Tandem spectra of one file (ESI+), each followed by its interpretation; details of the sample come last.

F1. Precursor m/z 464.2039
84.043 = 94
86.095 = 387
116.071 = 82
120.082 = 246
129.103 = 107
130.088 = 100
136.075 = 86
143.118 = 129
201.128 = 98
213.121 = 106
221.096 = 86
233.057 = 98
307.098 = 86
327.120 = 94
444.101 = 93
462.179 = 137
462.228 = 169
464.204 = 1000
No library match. No formula scored well. By mass alone: 129.103 C6H13N2O+, 116.071 C5H10NO2+. Retention 3.3 min.

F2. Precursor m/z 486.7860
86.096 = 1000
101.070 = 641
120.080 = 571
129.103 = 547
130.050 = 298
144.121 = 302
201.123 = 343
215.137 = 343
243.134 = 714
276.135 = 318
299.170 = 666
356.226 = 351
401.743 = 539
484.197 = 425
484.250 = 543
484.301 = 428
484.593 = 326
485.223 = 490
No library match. No formula scored well. By mass alone: 130.050 C5H8NO3+, 129.103 C6H13N2O+, 86.096 C5H12N+. Possible markers: 86.096 (leucine or isoleucine immonium). Retention 3.3 min.

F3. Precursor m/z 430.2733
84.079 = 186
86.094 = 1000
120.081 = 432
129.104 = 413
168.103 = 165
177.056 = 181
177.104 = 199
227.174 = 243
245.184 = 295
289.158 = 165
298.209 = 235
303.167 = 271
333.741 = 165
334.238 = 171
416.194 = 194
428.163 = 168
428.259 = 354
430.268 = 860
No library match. No formula scored well. By mass alone: 120.081 C8H10N+. Possible markers: 120.081 (phenylalanine immonium). Retention 3.3 min.

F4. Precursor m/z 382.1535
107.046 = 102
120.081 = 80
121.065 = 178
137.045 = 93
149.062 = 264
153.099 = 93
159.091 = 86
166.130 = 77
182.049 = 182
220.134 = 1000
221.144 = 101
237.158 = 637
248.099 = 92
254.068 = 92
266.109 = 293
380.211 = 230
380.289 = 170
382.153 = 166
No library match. No formula scored well. By mass alone: 159.091 C10H11N2+, 121.065 C8H9O+, 120.081 C8H10N+. Retention 3.4 min.

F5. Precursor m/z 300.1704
84.080 = 99
85.099 = 68
107.047 = 90
109.066 = 52
116.070 = 81 "C5H10NO2+"
130.065 = 1000 "C9H8N+"
131.070 = 74
140.142 = 61
141.107 = 61
145.101 = 65 "C11H13+"
187.079 = 50
210.095 = 52
229.134 = 63 "C14H17N2O+ (loss of C3H5NO)"
253.078 = 63
263.187 = 65
285.179 = 68
292.174 = 75
298.186 = 104
Ion C17H22N3O2+, likely [M+H]+ of C17H21N3O2; structure open. Retention 3.5 min.

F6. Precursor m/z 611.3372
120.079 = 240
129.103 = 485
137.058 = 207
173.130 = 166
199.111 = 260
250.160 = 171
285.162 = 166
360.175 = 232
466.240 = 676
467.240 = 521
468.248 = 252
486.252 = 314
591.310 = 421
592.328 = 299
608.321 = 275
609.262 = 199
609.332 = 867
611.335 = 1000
Ion formula probably C33H45N4O7+. The selected precursor is its M+2 isotope peak. Retention 3.8 min.

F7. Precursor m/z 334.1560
81.068 = 91
97.064 = 88
123.044 = 119 "C7H7O2+"
130.065 = 1000 "C9H8N+"
131.068 = 215
134.094 = 86
165.099 = 88
191.052 = 88
199.109 = 114
217.121 = 104 "C12H15N3O+•"
219.124 = 88
242.950 = 88
271.199 = 98
281.155 = 93
299.166 = 140
306.088 = 93
332.233 = 168
334.158 = 368 "C20H20N3O2+ (precursor)"
Ion formula probably C20H20N3O2+. Retention 4.0 min.

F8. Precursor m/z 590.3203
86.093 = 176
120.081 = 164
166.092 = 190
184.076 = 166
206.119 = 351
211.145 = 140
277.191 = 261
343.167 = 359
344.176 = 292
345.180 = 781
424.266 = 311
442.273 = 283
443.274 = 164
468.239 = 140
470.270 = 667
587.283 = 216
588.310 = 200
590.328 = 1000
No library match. No formula scored well. By mass alone: 120.081 C8H10N+. Possible markers: 120.081 (phenylalanine immonium). Retention 4.2 min.

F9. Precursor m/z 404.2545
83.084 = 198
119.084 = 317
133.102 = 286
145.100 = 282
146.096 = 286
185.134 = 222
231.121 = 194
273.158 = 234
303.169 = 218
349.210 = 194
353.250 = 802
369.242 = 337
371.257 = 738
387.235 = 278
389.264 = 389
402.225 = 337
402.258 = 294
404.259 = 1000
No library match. No formula scored well. By mass alone: 146.096 C10H12N+, 133.102 C10H13+. Retention 4.4 min.

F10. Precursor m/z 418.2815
135.119 = 91
227.180 = 64 "C17H23+"
263.118 = 53
286.215 = 57 "C19H28NO+"
304.229 = 116 "C19H30NO2+"
306.223 = 53
322.237 = 88 "C19H32NO3+ (loss of C2H8O4)"
340.250 = 92 "C19H34NO4+ (loss of C2H6O3)"
358.261 = 63 "C19H36NO5+ (loss of C2H4O2)"
364.248 = 55 "C21H34NO4+ (loss of 3 H2O)"
382.261 = 375 "C21H36NO5+ (loss of 2 H2O)"
383.262 = 109
398.253 = 127
400.272 = 1000 "C21H38NO6+ (loss of H2O)"
401.275 = 232
402.281 = 77
416.265 = 107
418.281 = 581 "C21H40NO7+ (precursor)"
Ion C21H40NO7+, likely [M+H]+ of C21H39NO7; structure open. This scan alone may not settle the call. Retention 4.5 min.
Possible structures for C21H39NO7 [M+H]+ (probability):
- Sphingofungin E, CCCCCCC(=O)CCCCCCC=CC(O)C(O)C(O)C(N)(CO)C(=O)O 0.35
- CCCCCCC(=O)CCCCCCC=CCC(O)C(O)C(N)(C(=O)O)C(O)O 0.04
- other 0.61

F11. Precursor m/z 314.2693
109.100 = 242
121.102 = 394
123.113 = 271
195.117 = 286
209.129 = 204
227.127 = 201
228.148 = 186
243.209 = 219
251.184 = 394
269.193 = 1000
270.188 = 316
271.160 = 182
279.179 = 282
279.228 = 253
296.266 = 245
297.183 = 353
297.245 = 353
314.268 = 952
Ion formula probably C18H36NO3+. Some main peaks are unassigned, so the spectrum may be mixed. Retention 4.8 min.

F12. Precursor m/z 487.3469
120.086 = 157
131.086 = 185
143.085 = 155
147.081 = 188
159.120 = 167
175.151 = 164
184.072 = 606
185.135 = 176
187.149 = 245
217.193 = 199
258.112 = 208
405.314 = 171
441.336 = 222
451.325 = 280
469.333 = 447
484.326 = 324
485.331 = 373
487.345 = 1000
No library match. No formula scored well. Neutral losses: 2 H2O to 451.325. By mass alone: 143.085 C11H11+, 131.086 C10H11+. Retention 6.3 min.

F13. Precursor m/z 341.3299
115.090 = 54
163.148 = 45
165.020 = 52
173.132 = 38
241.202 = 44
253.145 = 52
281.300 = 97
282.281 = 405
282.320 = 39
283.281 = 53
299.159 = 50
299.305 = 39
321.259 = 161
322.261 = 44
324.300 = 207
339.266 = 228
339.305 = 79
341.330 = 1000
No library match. No formula scored well. Retention 6.7 min.

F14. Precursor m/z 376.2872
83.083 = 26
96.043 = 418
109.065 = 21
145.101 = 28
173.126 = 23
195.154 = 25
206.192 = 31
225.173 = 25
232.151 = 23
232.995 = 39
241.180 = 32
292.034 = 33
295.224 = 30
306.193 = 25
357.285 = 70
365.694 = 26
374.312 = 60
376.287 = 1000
Ion formula probably C23H38NO3+. This scan alone may not settle the call. Retention 7.0 min.

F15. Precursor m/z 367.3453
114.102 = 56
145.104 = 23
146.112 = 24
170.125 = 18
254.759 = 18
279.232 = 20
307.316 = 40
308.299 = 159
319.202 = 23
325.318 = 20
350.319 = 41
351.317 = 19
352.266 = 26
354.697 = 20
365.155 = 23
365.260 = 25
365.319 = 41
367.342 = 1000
Ion formula probably C21H43N4O+. Retention 7.0 min.

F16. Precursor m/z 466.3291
86.095 = 85
98.982 = 38
104.106 = 178 "C5H14NO+"
105.109 = 38
121.100 = 25 "C9H13+"
124.116 = 21
124.998 = 74
181.025 = 76
184.073 = 241 "C5H15NO4P+"
240.099 = 65 "C8H19NO5P+"
299.268 = 42
313.275 = 40 "C19H37O3+"
325.273 = 48 "C20H37O3+"
448.280 = 31
463.297 = 40
464.306 = 135
464.434 = 21
466.329 = 1000 "C23H49NO6P+ (precursor)"
Tentatively the lipid LPC O-15:1 (C23H48NO6P, [M+H]+). This scan alone may not settle the call. Retention 7.4 min.

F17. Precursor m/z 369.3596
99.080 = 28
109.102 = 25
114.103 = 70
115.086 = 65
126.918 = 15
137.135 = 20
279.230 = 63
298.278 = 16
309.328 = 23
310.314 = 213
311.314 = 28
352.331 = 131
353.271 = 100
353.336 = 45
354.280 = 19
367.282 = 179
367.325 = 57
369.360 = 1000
Ion C21H45N4O+, likely [M+H]+ of C21H44N4O; structure open. Retention 7.7 min.

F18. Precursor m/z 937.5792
155.011 = 455 "C3H8O5P+"
173.022 = 153
211.037 = 35
229.048 = 271
297.281 = 41
395.258 = 60
464.313 = 40
465.321 = 52 "C27H45O6+"
469.294 = 1000
470.297 = 218
471.301 = 35
691.529 = 37
Ion formula probably C44H91O16P2+. Retention 8.1 min.

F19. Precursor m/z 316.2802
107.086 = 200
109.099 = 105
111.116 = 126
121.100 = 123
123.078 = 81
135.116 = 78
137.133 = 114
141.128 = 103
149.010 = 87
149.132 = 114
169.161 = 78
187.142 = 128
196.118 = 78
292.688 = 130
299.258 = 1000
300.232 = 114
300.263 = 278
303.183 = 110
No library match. No formula scored well. By mass alone: 111.116 C8H15+, 107.086 C8H11+. Retention 8.8 min.

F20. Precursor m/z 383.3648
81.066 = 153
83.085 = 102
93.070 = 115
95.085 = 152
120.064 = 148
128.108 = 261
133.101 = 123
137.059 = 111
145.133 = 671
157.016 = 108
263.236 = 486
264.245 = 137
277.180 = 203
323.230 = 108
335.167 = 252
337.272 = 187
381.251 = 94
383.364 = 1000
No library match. Candidate ion formulas, none certain: C23H47N2O2+ 0.11. By mass alone: 133.101 C10H13+, 128.108 C7H14NO+, 95.085 C7H11+, 93.070 C7H9+, 83.085 C6H11+. Retention 9.2 min.

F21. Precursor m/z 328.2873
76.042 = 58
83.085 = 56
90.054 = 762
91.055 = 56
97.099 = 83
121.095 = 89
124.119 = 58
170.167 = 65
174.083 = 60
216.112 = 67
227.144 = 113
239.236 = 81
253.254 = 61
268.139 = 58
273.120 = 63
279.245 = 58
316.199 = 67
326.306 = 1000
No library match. No formula scored well. By mass alone: 90.054 C3H8NO2+, 83.085 C6H11+. Retention 9.3 min.

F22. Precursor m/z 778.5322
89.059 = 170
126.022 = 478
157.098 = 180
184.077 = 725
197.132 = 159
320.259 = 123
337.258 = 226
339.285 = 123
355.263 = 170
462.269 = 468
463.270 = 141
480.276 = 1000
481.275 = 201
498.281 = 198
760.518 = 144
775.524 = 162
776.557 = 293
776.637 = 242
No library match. No formula scored well. Neutral losses: H2O to 760.518. By mass alone: 89.059 C4H9O2+. Possible markers: 89.059 (polyethylene glycol unit). Retention 11.6 min.

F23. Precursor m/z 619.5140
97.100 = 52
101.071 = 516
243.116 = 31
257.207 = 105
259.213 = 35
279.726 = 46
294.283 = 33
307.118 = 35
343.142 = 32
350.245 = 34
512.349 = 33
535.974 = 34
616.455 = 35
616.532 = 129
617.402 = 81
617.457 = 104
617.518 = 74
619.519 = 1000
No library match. No formula scored well. By mass alone: 101.071 C4H9N2O+, 97.100 C7H13+. Retention 12.5 min.

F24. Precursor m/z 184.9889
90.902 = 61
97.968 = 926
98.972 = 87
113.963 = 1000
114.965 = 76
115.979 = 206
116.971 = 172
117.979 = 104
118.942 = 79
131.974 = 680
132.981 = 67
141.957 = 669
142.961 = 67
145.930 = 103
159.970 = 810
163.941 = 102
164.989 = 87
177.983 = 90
Likely inorganic or metal-containing ion. Retention 15.0 min.

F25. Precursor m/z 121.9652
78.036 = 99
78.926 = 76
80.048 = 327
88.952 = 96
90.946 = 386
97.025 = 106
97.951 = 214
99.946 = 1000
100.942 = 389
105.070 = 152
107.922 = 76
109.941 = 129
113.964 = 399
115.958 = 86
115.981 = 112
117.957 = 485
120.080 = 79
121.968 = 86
Likely inorganic or metal-containing ion. Retention 15.0 min.

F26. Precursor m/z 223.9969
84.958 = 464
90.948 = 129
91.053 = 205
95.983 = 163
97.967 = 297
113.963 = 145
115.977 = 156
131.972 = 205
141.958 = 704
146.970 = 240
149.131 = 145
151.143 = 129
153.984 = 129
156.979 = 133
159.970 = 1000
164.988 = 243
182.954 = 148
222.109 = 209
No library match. No formula scored well. Retention 15.0 min.

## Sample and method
Species: Mus musculus
Acquired on: maXis
Preparation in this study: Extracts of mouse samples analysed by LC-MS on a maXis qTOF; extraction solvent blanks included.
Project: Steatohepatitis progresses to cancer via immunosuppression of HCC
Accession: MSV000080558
